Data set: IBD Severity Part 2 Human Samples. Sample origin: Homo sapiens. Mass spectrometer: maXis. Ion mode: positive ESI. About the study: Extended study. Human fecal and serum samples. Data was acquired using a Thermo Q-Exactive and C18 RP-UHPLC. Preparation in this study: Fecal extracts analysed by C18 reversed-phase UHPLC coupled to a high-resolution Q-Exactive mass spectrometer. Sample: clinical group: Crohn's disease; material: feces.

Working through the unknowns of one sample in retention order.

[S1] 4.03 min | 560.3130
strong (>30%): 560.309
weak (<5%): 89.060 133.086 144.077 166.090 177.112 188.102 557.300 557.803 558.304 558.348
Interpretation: Low-mass fragments fit 144.077 C5H10N3O2+, 133.086 C6H13O3+, 89.060 C4H9O2+. Often a marker: 133.086 (polyethylene glycol unit), 89.060 (polyethylene glycol unit); isomers are possible. No formula scored well. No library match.

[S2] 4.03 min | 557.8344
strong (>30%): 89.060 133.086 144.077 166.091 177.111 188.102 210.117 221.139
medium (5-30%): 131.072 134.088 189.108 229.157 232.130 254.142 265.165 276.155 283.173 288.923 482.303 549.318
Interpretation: Low-mass fragments fit 133.086 C6H13O3+, 89.060 C4H9O2+. Often a marker: 133.086 (polyethylene glycol unit), 89.060 (polyethylene glycol unit); isomers are possible. No formula scored well. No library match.

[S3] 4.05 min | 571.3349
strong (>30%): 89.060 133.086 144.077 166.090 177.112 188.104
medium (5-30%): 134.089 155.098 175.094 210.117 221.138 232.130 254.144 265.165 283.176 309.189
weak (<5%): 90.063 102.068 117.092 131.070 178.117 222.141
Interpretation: Low-mass fragments fit 144.077 C5H10N3O2+, 133.086 C6H13O3+, 89.060 C4H9O2+. Often a marker: 133.086 (polyethylene glycol unit), 89.060 (polyethylene glycol unit); isomers are possible. No formula scored well. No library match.
